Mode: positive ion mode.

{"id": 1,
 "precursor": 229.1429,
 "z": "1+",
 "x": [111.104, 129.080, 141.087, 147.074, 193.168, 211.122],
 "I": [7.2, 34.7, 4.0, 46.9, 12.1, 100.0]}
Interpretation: Tentative composition C12H21O4+. A better scan would help confirm this. Some main peaks are unassigned, so the spectrum may be mixed. Eluted at 0.9 min.

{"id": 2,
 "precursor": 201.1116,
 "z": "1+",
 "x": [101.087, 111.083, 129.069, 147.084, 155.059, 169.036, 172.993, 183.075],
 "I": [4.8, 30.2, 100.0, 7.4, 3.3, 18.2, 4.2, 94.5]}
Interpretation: Tentative composition C10H17O4+. A better scan would help confirm this. Some main peaks are unassigned, so the spectrum may be mixed. Eluted at 0.9 min.

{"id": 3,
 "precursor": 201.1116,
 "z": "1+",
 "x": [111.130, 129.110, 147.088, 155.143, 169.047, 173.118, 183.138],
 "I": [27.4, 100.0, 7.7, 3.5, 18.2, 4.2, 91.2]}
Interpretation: Tentative composition C10H17O4+. A better scan would help confirm this. Some main peaks are unassigned, so the spectrum may be mixed. Eluted at 0.9 min.

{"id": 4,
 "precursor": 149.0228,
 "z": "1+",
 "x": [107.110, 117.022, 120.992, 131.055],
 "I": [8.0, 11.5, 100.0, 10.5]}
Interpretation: Tentative composition C8H5O3+. A better scan would help confirm this. (p = 0.63). Eluted at 0.9 min.

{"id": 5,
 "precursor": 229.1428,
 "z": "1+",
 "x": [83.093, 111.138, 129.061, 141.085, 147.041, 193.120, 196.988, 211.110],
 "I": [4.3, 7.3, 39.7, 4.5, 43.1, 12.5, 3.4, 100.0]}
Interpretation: Tentative composition C12H21O4+. A better scan would help confirm this. Some main peaks are unassigned, so the spectrum may be mixed. Eluted at 0.9 min.

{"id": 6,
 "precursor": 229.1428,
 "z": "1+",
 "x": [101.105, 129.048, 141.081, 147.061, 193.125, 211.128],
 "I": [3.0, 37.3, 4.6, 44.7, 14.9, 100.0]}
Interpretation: Tentative composition C12H21O4+. A better scan would help confirm this. Some main peaks are unassigned, so the spectrum may be mixed. Eluted at 0.9 min.

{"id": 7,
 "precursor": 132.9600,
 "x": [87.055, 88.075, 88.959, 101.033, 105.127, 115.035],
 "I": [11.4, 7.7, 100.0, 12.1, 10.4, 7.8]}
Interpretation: Likely inorganic or metal-containing ion. A better scan would help confirm this. (p = 0.78). Eluted at 0.9 min.

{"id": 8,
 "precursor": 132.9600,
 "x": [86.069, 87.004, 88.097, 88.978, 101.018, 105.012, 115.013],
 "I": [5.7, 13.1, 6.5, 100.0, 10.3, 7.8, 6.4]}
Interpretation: Likely inorganic or metal-containing ion. A better scan would help confirm this. (p = 0.78). Eluted at 0.9 min.

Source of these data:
Source: Homo sapiens
Acquired on: LTQ Orbitrap Velos (Thermo Scientific)
Study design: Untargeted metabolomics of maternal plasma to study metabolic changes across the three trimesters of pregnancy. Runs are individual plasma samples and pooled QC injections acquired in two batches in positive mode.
Material: maternal plasma
Project: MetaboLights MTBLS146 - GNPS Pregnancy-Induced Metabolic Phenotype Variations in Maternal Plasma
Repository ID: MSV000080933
